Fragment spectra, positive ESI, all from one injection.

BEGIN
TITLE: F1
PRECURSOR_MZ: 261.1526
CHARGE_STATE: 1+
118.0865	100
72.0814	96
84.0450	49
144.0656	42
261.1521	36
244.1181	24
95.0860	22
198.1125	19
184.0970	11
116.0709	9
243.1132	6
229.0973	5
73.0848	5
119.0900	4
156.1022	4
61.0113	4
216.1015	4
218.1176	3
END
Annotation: Small ions: 118.0865 C5H12NO2+, 95.0860 C7H11+, 72.0814 C4H10N+. RT = 170 s

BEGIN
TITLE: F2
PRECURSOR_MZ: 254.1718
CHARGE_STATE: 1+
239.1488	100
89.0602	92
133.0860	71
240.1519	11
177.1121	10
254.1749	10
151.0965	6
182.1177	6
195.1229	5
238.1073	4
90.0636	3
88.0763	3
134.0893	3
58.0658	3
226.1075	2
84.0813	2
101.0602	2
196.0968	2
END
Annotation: Tentative formulas, best first: C9H24N3O5+ (74% of fragment height). Small ions: 89.0602 C4H9O2+. Possible markers: 89.0602 (polyethylene glycol unit). RT = 170 s

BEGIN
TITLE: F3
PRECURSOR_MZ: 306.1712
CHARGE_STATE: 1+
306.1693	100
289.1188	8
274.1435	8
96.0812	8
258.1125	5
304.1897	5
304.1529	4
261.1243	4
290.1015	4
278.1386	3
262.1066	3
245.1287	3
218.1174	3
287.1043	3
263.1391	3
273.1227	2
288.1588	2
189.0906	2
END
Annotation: Best ion formula, uncertain: C17H24NO4+. (p = 0.57). RT = 170 s.
Assigned peaks: 96.0812: C6H10N+; 189.0906: C12H13O2+; 218.1174: C13H16NO2+ (loss of C4H8O2); 258.1125: C15H16NO3+ (loss of C2H8O); 262.1066: C14H16NO4+ (loss of C3H8); 274.1435: C16H20NO3+ (loss of CH4O); 278.1386: C15H20NO4+ (loss of C2H4); 288.1588: C17H22NO3+ (loss of H2O); 306.1693: C17H24NO4+ (precursor)

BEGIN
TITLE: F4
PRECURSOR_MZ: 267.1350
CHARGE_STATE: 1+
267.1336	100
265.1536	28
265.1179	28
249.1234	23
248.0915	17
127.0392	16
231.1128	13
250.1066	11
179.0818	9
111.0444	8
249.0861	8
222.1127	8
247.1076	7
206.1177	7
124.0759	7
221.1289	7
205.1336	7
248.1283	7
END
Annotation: C13H19N2O4+; most likely C13H18N2O4 as [M+H]+. No structure assigned. (p = 0.84). RT = 171 s.
Assigned peaks: 111.0444: C6H7O2+; 124.0759: C7H10NO+; 127.0392: C6H7O3+; 179.0818: C9H11N2O2+ (loss of C4H8O2); 205.1336: C12H17N2O+ (loss of CH2O3); 206.1177: C12H16NO2+ (loss of CH3NO2); 221.1289: C12H17N2O2+ (loss of CH2O2); 222.1127: C12H16NO3+ (loss of CH3NO); 231.1128: C13H15N2O2+ (loss of 2 H2O); 249.1234: C13H17N2O3+ (loss of H2O); 250.1066: C13H16NO4+ (loss of NH3); 267.1336: C13H19N2O4+ (precursor)

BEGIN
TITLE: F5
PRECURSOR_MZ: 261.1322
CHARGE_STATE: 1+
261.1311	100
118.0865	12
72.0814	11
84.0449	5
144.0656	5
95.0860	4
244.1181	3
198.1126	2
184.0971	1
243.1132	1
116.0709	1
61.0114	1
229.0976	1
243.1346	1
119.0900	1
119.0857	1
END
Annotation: Best ion formula, uncertain: C10H22NaO6+. This ion alone may not settle the call. RT = 171 s

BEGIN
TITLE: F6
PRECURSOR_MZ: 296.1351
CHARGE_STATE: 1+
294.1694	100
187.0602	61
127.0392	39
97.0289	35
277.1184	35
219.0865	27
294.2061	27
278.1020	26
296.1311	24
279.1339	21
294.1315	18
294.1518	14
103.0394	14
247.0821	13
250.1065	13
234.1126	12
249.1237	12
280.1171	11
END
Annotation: Small ions: 103.0394 C4H7O3+. RT = 171 s

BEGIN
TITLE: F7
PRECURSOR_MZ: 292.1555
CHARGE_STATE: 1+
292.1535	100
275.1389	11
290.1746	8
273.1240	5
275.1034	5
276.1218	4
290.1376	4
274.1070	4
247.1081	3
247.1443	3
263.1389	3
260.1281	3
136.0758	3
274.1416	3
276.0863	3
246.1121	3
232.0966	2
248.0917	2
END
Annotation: Neutral losses: CH4O to 260.1281, C2H6O to 246.1121. RT = 171 s

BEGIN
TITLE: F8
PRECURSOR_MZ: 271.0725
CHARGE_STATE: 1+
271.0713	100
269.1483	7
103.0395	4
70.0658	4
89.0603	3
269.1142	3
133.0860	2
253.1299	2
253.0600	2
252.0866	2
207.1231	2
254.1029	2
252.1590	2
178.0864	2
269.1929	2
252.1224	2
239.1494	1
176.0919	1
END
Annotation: Small ions: 103.0395 C4H7O3+, 89.0603 C4H9O2+, 70.0658 C4H8N+. Possible markers: 89.0603 (polyethylene glycol unit), 70.0658 (proline immonium). RT = 171 s

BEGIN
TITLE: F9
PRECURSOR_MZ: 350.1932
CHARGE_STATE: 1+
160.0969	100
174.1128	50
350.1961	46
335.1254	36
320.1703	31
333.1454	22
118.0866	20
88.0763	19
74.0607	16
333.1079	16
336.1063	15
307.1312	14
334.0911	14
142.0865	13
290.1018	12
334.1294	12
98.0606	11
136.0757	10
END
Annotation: Best ion formula, uncertain: C14H28N3O7+. (p = 0.75). RT = 172 s.
Assigned peaks: 74.0607: C3H8NO+; 88.0763: C4H10NO+; 98.0606: C5H8NO+; 118.0866: C5H12NO2+; 136.0757: C8H10NO+; 142.0865: C7H12NO2+; 160.0969: C7H14NO3+; 174.1128: C8H16NO3+; 350.1961: C14H28N3O7+ (precursor)

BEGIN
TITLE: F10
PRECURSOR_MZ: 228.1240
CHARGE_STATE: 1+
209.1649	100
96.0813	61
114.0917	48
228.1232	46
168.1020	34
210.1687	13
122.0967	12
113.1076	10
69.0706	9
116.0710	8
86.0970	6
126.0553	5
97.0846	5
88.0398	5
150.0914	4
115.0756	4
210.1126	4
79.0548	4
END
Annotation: The ion is C11H18NO4+. (p = 1.00). RT = 172 s.
Assigned peaks: 69.0706: C5H9+; 86.0970: C5H12N+; 88.0398: C3H6NO2+; 96.0813: C6H10N+; 114.0917: C6H12NO+; 115.0756: C6H11O2+; 116.0710: C5H10NO2+; 122.0967: C8H12N+; 126.0553: C6H8NO2+; 150.0914: C9H12NO+ (loss of C2H6O3); 168.1020: C9H14NO2+ (loss of C2H4O2); 228.1232: C11H18NO4+ (precursor)

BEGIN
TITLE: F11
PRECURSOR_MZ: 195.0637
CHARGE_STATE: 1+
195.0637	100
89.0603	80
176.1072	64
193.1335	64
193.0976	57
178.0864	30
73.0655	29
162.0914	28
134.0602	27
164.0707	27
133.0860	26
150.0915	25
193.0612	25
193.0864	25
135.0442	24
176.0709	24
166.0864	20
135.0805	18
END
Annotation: The ion is C8H12NaO4+. This ion alone may not settle the call. RT = 172 s

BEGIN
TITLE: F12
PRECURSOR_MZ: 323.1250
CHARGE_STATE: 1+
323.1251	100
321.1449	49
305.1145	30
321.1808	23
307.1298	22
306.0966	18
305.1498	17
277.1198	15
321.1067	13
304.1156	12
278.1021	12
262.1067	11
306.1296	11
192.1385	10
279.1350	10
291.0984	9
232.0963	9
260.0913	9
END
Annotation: Best ion formula, uncertain: C15H19N2O6+. (p = 0.64). RT = 172 s.
Assigned peaks: 192.1385: C12H18NO+; 232.0963: C13H14NO3+ (loss of C2H5NO3); 260.0913: C14H14NO4+ (loss of CH5NO2); 262.1067: C14H16NO4+ (loss of CH3NO2); 277.1198: C14H17N2O4+ (loss of CH2O2); 278.1021: C14H16NO5+ (loss of CH3NO); 279.1350: C14H19N2O4+ (loss of CO2); 291.0984: C14H15N2O5+ (loss of CH4O); 305.1145: C15H17N2O5+ (loss of H2O); 306.0966: C15H16NO6+ (loss of NH3); 323.1251: C15H19N2O6+ (precursor)

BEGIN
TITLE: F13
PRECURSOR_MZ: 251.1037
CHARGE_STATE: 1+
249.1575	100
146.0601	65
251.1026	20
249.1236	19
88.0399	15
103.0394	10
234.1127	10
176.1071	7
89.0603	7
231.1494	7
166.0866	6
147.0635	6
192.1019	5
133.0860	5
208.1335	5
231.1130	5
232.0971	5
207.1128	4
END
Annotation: Best ion formula, uncertain: C12H15N2O4+. RT = 174 s

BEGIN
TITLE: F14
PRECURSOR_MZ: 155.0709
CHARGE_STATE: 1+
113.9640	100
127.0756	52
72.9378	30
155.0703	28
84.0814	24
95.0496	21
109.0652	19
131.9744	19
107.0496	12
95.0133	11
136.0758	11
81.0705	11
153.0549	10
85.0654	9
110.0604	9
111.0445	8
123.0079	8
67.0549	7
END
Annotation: Neutral losses: CO to 127.0756, CH2O2 to 109.0652, C2H4O2 to 95.0496, C2H2O3 to 81.0705. Small ions: 111.0445 C6H7O2+, 110.0604 C6H8NO+, 109.0652 C7H9O+, 107.0496 C7H7O+, 95.0496 C6H7O+, 95.0133 C5H3O2+, 85.0654 C5H9O+, 81.0705 C6H9+, 67.0549 C5H7+. RT = 174 s

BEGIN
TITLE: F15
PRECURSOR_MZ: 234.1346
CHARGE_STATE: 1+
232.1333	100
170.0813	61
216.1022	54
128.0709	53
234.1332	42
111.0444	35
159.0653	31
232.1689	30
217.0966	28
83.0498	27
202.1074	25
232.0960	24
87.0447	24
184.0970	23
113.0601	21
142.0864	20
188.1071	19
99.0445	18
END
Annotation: C10H20NO5+; most likely C10H19NO5 as [M+H]+. No structure assigned. (p = 0.82). RT = 174 s.
Assigned peaks: 83.0498: C5H7O+; 87.0447: C4H7O2+; 99.0445: C5H7O2+; 111.0444: C6H7O2+; 113.0601: C6H9O2+; 128.0709: C6H10NO2+; 142.0864: C7H12NO2+ (loss of C3H8O3); 159.0653: C7H11O4+ (loss of C3H9NO); 170.0813: C8H12NO3+ (loss of C2H8O2); 184.0970: C9H14NO3+ (loss of CH6O2); 202.1074: C9H16NO4+ (loss of CH4O); 234.1332: C10H20NO5+ (precursor)

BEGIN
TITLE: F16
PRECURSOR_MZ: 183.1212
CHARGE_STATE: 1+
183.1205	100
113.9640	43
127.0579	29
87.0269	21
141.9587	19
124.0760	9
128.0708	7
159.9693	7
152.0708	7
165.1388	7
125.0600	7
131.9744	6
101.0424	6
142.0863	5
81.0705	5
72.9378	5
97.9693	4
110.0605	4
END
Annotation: Best ion formula, uncertain: C11H19S+. The call may need more than this one scan. RT = 175 s

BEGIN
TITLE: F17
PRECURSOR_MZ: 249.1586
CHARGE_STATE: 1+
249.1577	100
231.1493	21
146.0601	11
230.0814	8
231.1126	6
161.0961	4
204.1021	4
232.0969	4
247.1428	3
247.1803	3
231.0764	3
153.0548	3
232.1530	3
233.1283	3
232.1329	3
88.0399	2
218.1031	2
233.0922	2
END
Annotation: The ion is C12H22N2NaO2+. This ion alone may not settle the call. RT = 175 s

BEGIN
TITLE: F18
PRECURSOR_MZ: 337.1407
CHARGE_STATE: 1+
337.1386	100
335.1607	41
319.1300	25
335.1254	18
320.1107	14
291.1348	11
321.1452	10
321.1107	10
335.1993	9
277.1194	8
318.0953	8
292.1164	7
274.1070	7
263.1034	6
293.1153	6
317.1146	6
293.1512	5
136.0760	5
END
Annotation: Best ion formula, uncertain: C16H21N2O6+. (p = 0.52). RT = 175 s.
Assigned peaks: 136.0760: C8H10NO+; 263.1034: C13H15N2O4+ (loss of C3H6O2); 274.1070: C15H16NO4+ (loss of CH5NO2); 277.1194: C14H17N2O4+ (loss of C2H4O2); 291.1348: C15H19N2O4+ (loss of CH2O2); 293.1153: C14H17N2O5+ (loss of C2H4O); 293.1512: C15H21N2O4+ (loss of CO2); 319.1300: C16H19N2O5+ (loss of H2O); 321.1107: C15H17N2O6+ (loss of CH4); 337.1386: C16H21N2O6+ (precursor)

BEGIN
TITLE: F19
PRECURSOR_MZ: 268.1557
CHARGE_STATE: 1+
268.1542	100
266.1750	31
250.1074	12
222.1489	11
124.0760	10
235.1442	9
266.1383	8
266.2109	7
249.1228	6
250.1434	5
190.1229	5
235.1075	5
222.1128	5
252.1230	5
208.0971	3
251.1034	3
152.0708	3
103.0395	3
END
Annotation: Best ion formula, uncertain: C14H22NO4+. RT = 177 s

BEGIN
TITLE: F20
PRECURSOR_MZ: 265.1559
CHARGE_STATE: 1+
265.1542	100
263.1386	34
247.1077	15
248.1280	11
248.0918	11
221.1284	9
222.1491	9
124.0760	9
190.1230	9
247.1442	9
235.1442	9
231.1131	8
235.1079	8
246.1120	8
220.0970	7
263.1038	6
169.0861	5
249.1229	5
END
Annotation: Best ion formula, uncertain: C14H21N2O3+. (p = 0.66). RT = 179 s.
Assigned peaks: 124.0760: C7H10NO+; 169.0861: C9H13O3+ (loss of C5H8N2); 190.1230: C12H16NO+ (loss of C2H5NO2); 220.0970: C12H14NO3+ (loss of C2H7N); 221.1284: C12H17N2O2+ (loss of C2H4O); 222.1491: C13H20NO2+ (loss of HNCO); 231.1131: C13H15N2O2+ (loss of CH6O); 235.1079: C12H15N2O3+ (loss of C2H6); 235.1442: C13H19N2O2+ (loss of CH2O); 247.1442: C14H19N2O2+ (loss of H2O); 248.1280: C14H18NO3+ (loss of NH3); 249.1229: C13H17N2O3+ (loss of CH4); 265.1542: C14H21N2O3+ (precursor)

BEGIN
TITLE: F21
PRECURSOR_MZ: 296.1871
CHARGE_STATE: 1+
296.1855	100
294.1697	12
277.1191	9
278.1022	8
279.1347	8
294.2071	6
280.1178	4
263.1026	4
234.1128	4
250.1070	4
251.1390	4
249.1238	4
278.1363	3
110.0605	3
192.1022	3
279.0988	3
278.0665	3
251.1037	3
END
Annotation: C16H26NO4+; most likely C16H25NO4 as [M+H]+. No structure assigned. RT = 179 s

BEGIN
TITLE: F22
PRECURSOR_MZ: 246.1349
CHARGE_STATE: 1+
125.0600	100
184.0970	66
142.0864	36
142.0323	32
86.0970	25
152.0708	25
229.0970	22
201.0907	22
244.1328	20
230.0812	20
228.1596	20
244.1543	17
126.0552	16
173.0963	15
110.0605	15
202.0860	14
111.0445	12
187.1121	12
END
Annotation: Tentative formulas, best first: C11H20NO5+ (51% of fragment height). Small ions: 111.0445 C6H7O2+, 110.0605 C6H8NO+, 86.0970 C5H12N+. Possible markers: 86.0970 (leucine or isoleucine immonium). RT = 180 s

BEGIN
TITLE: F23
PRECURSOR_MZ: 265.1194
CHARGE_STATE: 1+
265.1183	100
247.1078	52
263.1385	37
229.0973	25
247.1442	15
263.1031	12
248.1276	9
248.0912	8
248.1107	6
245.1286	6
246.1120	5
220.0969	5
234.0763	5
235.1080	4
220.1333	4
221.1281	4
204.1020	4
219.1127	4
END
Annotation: The ion is C13H17N2O4+. RT = 181 s

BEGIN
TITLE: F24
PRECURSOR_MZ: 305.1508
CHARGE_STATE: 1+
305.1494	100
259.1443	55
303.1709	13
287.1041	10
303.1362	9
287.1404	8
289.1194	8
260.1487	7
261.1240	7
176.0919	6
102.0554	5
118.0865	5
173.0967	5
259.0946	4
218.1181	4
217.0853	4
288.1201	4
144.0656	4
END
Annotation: C16H21N2O4+; most likely C16H20N2O4 as [M+H]+. No structure assigned. (p = 0.83). RT = 181 s.
Assigned peaks: 102.0554: C4H8NO2+; 118.0865: C5H12NO2+; 144.0656: C6H10NO3+; 173.0967: C12H13O+; 176.0919: C7H14NO4+; 217.0853: C13H13O3+ (loss of C3H8N2O); 218.1181: C13H16NO2+ (loss of C3H5NO2); 259.1443: C15H19N2O2+ (loss of CH2O2); 261.1240: C14H17N2O3+ (loss of C2H4O); 287.1404: C16H19N2O3+ (loss of H2O); 289.1194: C15H17N2O4+ (loss of CH4); 305.1494: C16H21N2O4+ (precursor)

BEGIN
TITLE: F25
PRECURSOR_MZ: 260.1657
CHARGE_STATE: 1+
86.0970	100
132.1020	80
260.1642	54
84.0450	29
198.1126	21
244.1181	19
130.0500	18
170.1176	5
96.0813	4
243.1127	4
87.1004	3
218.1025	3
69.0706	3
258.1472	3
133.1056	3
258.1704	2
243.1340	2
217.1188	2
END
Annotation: Best ion formula, uncertain: C16H22NO2+. (p = 0.83). RT = 182 s.
Assigned peaks: 84.0450: C4H6NO+; 86.0970: C5H12N+; 132.1020: C6H14NO2+; 170.1176: C9H16NO2+ (loss of C7H6); 260.1642: C16H22NO2+ (precursor)

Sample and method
Listed for the study as a whole: Synechococcus, environmental samples
Acquired on: Q Exactive HF-X
Preparation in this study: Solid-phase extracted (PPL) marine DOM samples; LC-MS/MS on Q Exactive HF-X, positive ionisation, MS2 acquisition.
Method: positive mode, MS2, Q Exactive HF-X
Title: DOM Interlab-LCMS 2021 - lab 18
Keywords: DOM, Interlab LCMS
